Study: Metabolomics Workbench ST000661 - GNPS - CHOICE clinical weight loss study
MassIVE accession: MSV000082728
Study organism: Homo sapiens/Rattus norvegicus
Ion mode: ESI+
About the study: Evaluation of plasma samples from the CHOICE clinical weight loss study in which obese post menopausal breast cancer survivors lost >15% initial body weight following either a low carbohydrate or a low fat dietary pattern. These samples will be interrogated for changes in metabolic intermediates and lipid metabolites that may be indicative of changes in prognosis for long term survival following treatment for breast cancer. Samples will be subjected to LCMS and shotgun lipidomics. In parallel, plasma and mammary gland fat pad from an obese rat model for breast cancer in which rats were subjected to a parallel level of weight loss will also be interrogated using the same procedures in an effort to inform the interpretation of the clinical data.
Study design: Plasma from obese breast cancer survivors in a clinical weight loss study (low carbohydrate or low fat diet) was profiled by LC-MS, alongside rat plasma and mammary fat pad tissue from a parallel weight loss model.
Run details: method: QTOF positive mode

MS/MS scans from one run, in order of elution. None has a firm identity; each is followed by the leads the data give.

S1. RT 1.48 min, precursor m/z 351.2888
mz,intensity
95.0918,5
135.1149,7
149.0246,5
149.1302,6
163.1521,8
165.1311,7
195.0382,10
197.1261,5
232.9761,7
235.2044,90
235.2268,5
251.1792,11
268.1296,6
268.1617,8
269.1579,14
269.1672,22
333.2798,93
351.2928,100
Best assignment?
Precursor loses H2O to 333.2798. Candidate ion formulas, none certain: C22H39O3+ 0.92. The first would be C22H38O3 as [M+H]+. Under C22H39O3+: fragment formulas: 333.2798 C22H37O2+, 235.2044 C16H27O+. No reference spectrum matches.

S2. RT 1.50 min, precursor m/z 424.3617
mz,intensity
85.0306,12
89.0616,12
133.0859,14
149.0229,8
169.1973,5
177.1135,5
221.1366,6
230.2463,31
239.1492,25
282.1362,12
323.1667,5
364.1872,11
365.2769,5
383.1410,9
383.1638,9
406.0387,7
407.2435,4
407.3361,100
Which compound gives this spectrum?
[M+NH4]+ of C22H46O6; a weak lead is Laureth-5, CCCCCCCCCCCCOCCOCCOCCOCCOCCO or something close to it. Estimated probability 0.53.
Peak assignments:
239.1492 C10H23O6+
407.3361 C22H47O6+
Possible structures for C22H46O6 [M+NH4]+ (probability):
Laureth-5, CCCCCCCCCCCCOCCOCCOCCOCCOCCO, p=0.53
CCCCCCCCOCCOCCOCCOCCOCCOCCCC, p=0.04
none of these, p=0.43

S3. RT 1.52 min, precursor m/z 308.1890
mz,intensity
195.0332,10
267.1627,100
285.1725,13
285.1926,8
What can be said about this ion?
Candidate ion formulas, none certain: C14H30NO4S+ 0.10. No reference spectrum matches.

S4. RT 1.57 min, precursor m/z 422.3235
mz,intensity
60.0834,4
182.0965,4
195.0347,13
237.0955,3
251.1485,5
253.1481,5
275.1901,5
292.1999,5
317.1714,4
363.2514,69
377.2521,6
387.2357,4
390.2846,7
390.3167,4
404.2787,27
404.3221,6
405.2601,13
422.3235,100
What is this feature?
Tentatively the lipid CAR 16:0 (C23H45NO4, [M+Na]+). Estimated probability 0.58.
Peak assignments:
363.2514 C20H36NaO4+
422.3235 C23H45NNaO4+ precursor

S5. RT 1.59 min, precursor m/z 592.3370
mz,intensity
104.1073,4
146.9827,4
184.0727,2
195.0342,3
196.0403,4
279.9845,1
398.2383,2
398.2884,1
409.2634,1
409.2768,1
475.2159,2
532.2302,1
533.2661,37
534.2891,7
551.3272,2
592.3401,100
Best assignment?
Likely formula C30H52NO7P ([M+Na]+, ion C30H52NNaO7P+). Estimated probability 0.89.
Peak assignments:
104.1073 C5H14NO+
146.9827 C2H5NaO4P+
533.2661 C27H43NaO7P+
592.3401 C30H52NNaO7P+ precursor

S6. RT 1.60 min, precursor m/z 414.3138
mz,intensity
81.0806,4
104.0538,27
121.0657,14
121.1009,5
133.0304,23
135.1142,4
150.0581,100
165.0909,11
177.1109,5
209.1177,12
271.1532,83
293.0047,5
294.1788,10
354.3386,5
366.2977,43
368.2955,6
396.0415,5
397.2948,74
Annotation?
Small ions: 121.1009 C9H13+, 121.0657 C8H9O+. Formula: undetermined. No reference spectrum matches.

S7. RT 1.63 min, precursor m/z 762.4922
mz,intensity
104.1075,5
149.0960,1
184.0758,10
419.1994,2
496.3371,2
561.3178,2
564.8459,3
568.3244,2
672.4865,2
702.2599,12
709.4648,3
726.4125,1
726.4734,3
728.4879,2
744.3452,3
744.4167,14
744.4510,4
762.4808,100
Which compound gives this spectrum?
Precursor loses 2 H2O to 726.4734. Small ions: 104.1075 C5H14NO+. Commonly read as 104.1075 (choline), though other structures fit. Formula: undetermined. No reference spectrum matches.

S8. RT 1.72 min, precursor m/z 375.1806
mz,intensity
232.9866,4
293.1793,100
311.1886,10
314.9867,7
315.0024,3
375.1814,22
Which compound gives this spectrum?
Candidate ion formulas, none certain: C22H23N4O2+ 0.20. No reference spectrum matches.
